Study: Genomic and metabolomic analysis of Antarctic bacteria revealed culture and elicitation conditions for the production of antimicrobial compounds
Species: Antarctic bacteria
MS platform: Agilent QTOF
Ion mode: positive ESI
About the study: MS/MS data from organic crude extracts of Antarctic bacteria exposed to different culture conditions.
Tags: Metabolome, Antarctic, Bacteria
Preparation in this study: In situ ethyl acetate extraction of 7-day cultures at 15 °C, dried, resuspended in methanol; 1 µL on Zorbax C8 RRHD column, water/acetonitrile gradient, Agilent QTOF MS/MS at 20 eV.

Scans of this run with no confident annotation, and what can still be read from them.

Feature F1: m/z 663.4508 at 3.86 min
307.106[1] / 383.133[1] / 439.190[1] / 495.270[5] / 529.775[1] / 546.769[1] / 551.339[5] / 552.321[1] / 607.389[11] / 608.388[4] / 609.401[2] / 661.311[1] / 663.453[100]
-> [M+H]+ of C42H63O4P; a weak lead is Tris(2,4-di-tert-butylphenyl)phosphate, CC(C)(C)c1ccc(OP(=O)(Oc2ccc(C(C)(C)C)cc2C(C)(C)C)Oc2ccc(C(C)(C)C)cc2C(C)(C)C)c(C(C)(C)C)c1 or something close to it.

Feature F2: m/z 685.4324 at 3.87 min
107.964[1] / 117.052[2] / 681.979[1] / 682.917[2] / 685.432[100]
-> Reads as siloxane background ion. This scan alone may not settle the call.

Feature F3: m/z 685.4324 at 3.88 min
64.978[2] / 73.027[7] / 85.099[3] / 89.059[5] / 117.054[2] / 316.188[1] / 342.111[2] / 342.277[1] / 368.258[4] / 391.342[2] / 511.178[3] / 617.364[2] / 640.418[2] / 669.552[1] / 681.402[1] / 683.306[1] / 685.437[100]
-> Composition C42H63NaO4P+; not identified further. Another ion of the same compound would help confirm this.
